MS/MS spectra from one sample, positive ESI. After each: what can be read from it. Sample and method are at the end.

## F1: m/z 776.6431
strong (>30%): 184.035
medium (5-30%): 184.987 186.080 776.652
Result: Best ion formula, uncertain: C44H89NO7P+. What was isolated is the M+2 isotope of that ion. It comes off at 1404 s.

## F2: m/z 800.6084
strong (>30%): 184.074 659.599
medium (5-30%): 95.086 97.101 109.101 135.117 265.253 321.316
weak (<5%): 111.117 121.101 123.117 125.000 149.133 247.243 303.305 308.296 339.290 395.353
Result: By mass alone: 135.117 C10H15+, 109.101 C8H13+, 97.101 C7H13+, 95.086 C7H11+. It comes off at 1420 s.

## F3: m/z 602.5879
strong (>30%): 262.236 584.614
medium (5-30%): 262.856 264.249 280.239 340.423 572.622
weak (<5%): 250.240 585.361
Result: The ion is C40H76NO2+. This scan alone may not settle the call. Much of the strong signal is not assigned to this ion. It comes off at 1440 s.

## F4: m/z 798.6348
strong (>30%): 593.588 [C39H77O3+] 739.563 [C41H81NaO7P+ loss of C3H9N]
medium (5-30%): 146.982 [C2H5NaO4P+] 615.570
Result: Likely the lipid PC O-36:0 (C44H90NO7P, [M+Na]+). It comes off at 1450 s.

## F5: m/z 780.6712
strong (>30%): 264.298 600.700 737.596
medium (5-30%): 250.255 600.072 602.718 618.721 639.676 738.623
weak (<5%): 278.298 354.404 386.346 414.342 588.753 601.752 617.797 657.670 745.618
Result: Best ion formula, uncertain: C47H90NO7+. Much of the strong signal is not assigned to this ion. It comes off at 1462 s.

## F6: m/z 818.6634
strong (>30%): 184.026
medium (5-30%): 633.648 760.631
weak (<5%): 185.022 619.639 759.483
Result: Best ion formula, uncertain: C46H93NO8P+. This scan alone may not settle the call. It comes off at 1464 s.

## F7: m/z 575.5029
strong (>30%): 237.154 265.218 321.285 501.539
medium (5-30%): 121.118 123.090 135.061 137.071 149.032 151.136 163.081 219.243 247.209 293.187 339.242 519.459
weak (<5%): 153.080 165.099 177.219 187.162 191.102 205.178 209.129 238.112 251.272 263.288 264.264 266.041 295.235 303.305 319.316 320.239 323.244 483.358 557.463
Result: Best ion formula, uncertain: C37H67O4+. It comes off at 1480 s.

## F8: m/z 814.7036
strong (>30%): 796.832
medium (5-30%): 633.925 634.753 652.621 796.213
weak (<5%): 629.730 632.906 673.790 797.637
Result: Best ion formula, uncertain: C48H94NO8+. What was isolated is the M+2 isotope of that ion. It comes off at 1488 s.

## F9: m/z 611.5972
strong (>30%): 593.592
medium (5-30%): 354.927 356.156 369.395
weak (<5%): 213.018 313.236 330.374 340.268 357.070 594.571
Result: Best ion formula, uncertain: C39H79O4+. It comes off at 1569 s.

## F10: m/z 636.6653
strong (>30%): 268.301 [C18H38N+] 368.390 [C24H50NO+] 618.656 [C42H84NO+ loss of H2O]
medium (5-30%): 286.311 [C18H40NO+]
weak (<5%): 97.101
Result: Tentatively N-[(2S,3R)-3-hydroxyoctadecan-2-yl]tetracosanamide, CCCCCCCCCCCCCCCCCCCCCCCC(=O)NC(C)C(O)CCCCCCCCCCCCCCC or a related isomer (C42H85NO2, [M+H]+). It comes off at 1576 s.
Ranked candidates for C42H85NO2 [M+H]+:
- N-[(2S,3R)-3-hydroxyoctadecan-2-yl]tetracosanamide, CCCCCCCCCCCCCCCCCCCCCCCC(=O)NC(C)C(O)CCCCCCCCCCCCCCC 53%
- N-(1-hydroxyoctadecan-2-yl)tetracosanamide, CCCCCCCCCCCCCCCCCCCCCCCC(=O)NC(CO)CCCCCCCCCCCCCCCC 5%
- other 42%

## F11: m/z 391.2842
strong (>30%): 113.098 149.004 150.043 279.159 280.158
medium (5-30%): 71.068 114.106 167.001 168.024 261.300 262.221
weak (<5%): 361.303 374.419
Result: Ion C24H39O4+, likely [M+H]+ of C24H38O4; structure open. Much of the strong signal is not assigned to this ion. It comes off at 1605 s.

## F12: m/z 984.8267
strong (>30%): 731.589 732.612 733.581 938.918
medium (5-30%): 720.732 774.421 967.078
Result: Best ion formula, uncertain: C58H113NO8P+. What was isolated is the M+2 isotope of that ion. It comes off at 1629 s.

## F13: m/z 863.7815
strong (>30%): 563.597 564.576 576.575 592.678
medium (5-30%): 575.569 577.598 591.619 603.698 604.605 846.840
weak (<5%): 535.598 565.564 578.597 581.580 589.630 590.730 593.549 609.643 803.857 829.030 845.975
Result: The ion is C53H103N2O6+. Another ion of the same compound would help confirm this. It comes off at 1678 s.

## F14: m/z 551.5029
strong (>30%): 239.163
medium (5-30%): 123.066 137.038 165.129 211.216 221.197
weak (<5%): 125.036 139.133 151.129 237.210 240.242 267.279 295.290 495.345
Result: The ion is C35H67O4+. This scan alone may not settle the call. It comes off at 1710 s.

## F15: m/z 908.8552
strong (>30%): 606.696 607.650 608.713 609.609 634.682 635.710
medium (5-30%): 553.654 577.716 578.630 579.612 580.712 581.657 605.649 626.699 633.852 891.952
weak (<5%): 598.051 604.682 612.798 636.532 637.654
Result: Best ion formula, uncertain: C57H112NO6+. What was isolated is the M+2 isotope of that ion. It comes off at 1786 s.

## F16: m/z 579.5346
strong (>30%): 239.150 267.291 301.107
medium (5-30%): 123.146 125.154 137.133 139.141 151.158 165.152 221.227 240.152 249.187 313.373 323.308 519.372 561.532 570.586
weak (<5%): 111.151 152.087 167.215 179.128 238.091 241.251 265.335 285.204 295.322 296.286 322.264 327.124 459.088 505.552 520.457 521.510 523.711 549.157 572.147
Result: The ion is C37H71O4+. This scan alone may not settle the call. It comes off at 1813 s.

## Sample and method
Species: Homo sapiens
MS platform: LTQ Orbitrap Velos
Material: cultured cells (lipid extract)
Method: positive ion mode lipidomics, LC-MS/MS
Strain: HEK293T cell line
Genotype: empty vector control
Title: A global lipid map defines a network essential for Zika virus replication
